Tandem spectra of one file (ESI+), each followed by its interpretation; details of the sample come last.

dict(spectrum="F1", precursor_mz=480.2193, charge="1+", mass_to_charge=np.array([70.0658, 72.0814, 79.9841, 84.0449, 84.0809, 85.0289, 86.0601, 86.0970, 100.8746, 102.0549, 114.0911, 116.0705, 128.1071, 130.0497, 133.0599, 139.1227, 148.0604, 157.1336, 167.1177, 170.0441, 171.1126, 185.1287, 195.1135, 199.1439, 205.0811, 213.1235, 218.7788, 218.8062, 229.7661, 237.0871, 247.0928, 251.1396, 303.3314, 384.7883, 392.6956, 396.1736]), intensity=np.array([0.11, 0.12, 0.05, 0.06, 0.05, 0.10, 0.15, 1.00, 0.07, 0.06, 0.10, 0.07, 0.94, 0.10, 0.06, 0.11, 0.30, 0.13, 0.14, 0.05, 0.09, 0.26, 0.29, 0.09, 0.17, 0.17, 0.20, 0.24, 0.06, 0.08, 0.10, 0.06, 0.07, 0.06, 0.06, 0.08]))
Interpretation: Fragments with one fitting formula: 157.1336 C8H17N2O+, 128.1071 C7H14NO+, 116.0705 C5H10NO2+, 102.0549 C4H8NO2+, 86.0970 C5H12N+, 86.0601 C4H8NO+, 85.0289 C4H5O2+, 84.0809 C5H10N+, 84.0449 C4H6NO+, 72.0814 C4H10N+. tR 0.4 min.

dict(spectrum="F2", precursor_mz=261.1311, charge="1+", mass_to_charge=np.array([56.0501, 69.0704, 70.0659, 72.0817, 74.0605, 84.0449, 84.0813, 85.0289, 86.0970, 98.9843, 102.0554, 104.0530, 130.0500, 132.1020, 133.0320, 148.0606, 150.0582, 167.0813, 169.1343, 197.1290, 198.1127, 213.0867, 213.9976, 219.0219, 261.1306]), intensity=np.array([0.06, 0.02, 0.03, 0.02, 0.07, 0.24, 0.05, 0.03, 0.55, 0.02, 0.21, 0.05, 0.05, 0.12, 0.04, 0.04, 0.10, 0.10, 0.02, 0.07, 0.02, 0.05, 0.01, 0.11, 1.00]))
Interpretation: Fragments with one fitting formula: 132.1020 C6H14NO2+, 102.0554 C4H8NO2+, 86.0970 C5H12N+, 84.0813 C5H10N+, 84.0449 C4H6NO+, 74.0605 C3H8NO+, 56.0501 C3H6N+. tR 0.6 min.

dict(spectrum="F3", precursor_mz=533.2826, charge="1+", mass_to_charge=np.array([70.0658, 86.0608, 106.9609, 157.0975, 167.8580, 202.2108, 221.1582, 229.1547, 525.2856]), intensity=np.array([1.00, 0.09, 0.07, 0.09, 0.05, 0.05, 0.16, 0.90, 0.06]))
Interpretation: Fragments with one fitting formula: 157.0975 C7H13N2O2+, 70.0658 C4H8N+. tR 0.9 min.

dict(spectrum="F4", precursor_mz=395.2030, charge="1+", mass_to_charge=np.array([56.0502, 58.0657, 60.0452, 69.0343, 69.0706, 70.0659, 72.0814, 74.0607, 81.0340, 84.0451, 85.0291, 86.0604, 86.0970, 97.0290, 98.0605, 100.1124, 116.0710, 120.0654, 128.1071, 132.1021, 156.0652, 162.0757, 164.1074, 187.1440, 211.1450, 215.1387, 222.8497, 229.1550, 230.1384, 233.1495, 257.1506, 275.1602, 311.1582, 359.1807]), intensity=np.array([0.03, 0.04, 0.03, 0.03, 0.05, 0.07, 0.03, 0.25, 0.03, 0.03, 0.09, 0.03, 0.56, 0.03, 0.16, 0.04, 0.29, 0.03, 1.00, 0.17, 0.03, 0.05, 0.04, 0.07, 0.09, 0.05, 0.04, 0.05, 0.07, 0.21, 0.11, 0.25, 0.08, 0.03]), annotation=["", "", "", "", "C5H9+", "C4H8N+", "", "C3H8NO+", "", "", "C4H5O2+", "", "C5H12N+", "", "C5H8NO+", "C6H14N+", "C5H10NO2+", "", "C7H14NO+", "C6H14NO2+", "", "C6H12NO4+", "", "C9H19N2O2+", "C11H19N2O2+", "C10H19N2O3+", "", "C11H21N2O3+", "", "C10H21N2O4+", "C12H21N2O4+", "C12H23N2O5+", "", ""])
Interpretation: Ion formula probably C16H31N2O9+. tR 0.8 min.

dict(spectrum="F5", precursor_mz=504.2672, charge="1+", mass_to_charge=np.array([72.0814, 74.0608, 86.0970, 89.0512, 177.0876, 183.1137, 201.1236, 224.2628, 229.1184, 366.7469, 474.6617]), intensity=np.array([1.00, 0.08, 0.33, 0.06, 0.14, 0.07, 0.25, 0.12, 0.25, 0.06, 0.07]), annotation=["C4H10N+", "C3H8NO+", "C5H12N+", "", "C6H13N2O4+", "C9H15N2O2+", "C9H17N2O3+", "", "C10H17N2O4+", "", ""])
Interpretation: Ion formula probably C21H38N5O9+. tR 0.7 min.
Candidates for C21H37N5O9 [M+H]+, with the chance of each: CC(C)CC(NC(=O)C(N)C(C)C)C(=O)NC(CO)C(=O)NC(CCC(=O)O)C(=O)NCC(=O)O 0.06; CC(C)C(N)C(=O)NC(CCC(=O)O)C(=O)NC(C(=O)NC(C(=O)NCC(=O)O)C(C)O)C(C)C (in silico) 0.04; none of these 0.90

dict(spectrum="F6", precursor_mz=328.2332, charge="1+", mass_to_charge=np.array([70.0658, 72.0814, 86.0972, 89.0602, 116.0710, 120.0813, 132.0812, 133.0861, 143.0577, 169.1338, 177.1124, 178.8811, 183.9417, 185.1660, 215.1398, 221.2162, 229.1544, 246.0004, 264.1223, 283.1749, 292.1163, 303.3375, 310.1276]), intensity=np.array([0.46, 0.12, 0.17, 1.00, 0.08, 0.08, 0.05, 0.60, 0.03, 0.03, 0.15, 0.04, 0.04, 0.04, 0.18, 0.14, 0.09, 0.03, 0.05, 0.23, 0.05, 0.04, 0.06]), annotation=["", "", "", "C4H9O2+", "", "", "", "C6H13O3+", "", "", "C8H17O4+", "", "", "", "", "", "", "", "", "", "", "", ""])
Interpretation: Ion formula probably C14H34NO7+. Likely class: Organooxygen compounds. A better scan would help confirm this. tR 0.8 min.

dict(spectrum="F7", precursor_mz=399.1766, charge="1+", mass_to_charge=np.array([58.0657, 70.0655, 84.0448, 85.0288, 86.0606, 86.0969, 120.0810, 122.0602, 149.0581, 164.8866, 166.0860, 191.1195, 208.0986, 224.2556, 224.2754, 237.1240, 279.1326, 315.1323]), intensity=np.array([0.18, 0.17, 0.07, 0.10, 1.00, 0.07, 0.31, 0.13, 0.08, 0.06, 0.70, 0.07, 0.09, 0.07, 0.12, 0.11, 0.19, 0.14]), annotation=["C3H8N+", "C4H8N+", "C4H6NO+", "C4H5O2+", "C4H8NO+", "C5H12N+", "C8H10N+", "C7H8NO+", "", "", "C9H12NO2+", "", "", "", "", "C12H17N2O3+", "", "C14H21NO7+•"])
Interpretation: Likely formula C18H26N2O8 ([M+H]+, ion C18H27N2O8+). tR 0.9 min.
Candidates for C18H26N2O8 [M+H]+, with the chance of each: CC(NC1OC(CO)C(O)C(O)C1O)C(=O)NC(Cc1ccccc1)C(=O)O (in silico) 0.12; none of these 0.88

dict(spectrum="F8", precursor_mz=372.2597, charge="1+", mass_to_charge=np.array([70.0660, 73.0478, 84.0450, 86.0969, 89.0602, 91.0579, 102.0555, 130.0503, 133.0861, 148.0609, 164.0692, 177.1122, 197.1288, 220.0988, 225.0327, 225.0539, 242.7763, 327.2007]), intensity=np.array([0.07, 0.05, 0.15, 0.18, 1.00, 0.11, 0.15, 0.08, 0.56, 0.19, 0.03, 0.14, 0.11, 0.04, 0.05, 0.07, 0.04, 0.10]), annotation=["", "", "", "", "C4H9O2+", "", "", "", "C6H13O3+", "", "", "C8H17O4+", "", "", "", "", "", ""])
Interpretation: Likely formula C16H34O8 ([M+NH4]+, ion C16H38NO8+). A better scan would help confirm this. tR 1.0 min.
Candidates for C16H34O8 [M+NH4]+, with the chance of each: CCOCCOCCOCCOCCOCCOCCOCCO 0.15; CC(C)(C)OOCCOCCOCCOCCOCCOCCO (in silico) 0.07; none of these 0.78

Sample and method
The study covers: Botrytis cinerea, Bacillus subtilis
Mass spectrometer: Q Exactive HF
Preparation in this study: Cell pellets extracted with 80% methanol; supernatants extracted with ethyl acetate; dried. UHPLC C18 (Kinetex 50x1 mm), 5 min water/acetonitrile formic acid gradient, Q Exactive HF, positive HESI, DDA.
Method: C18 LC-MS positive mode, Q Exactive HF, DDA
Data set: Botrytis-Bacillus - Interaction
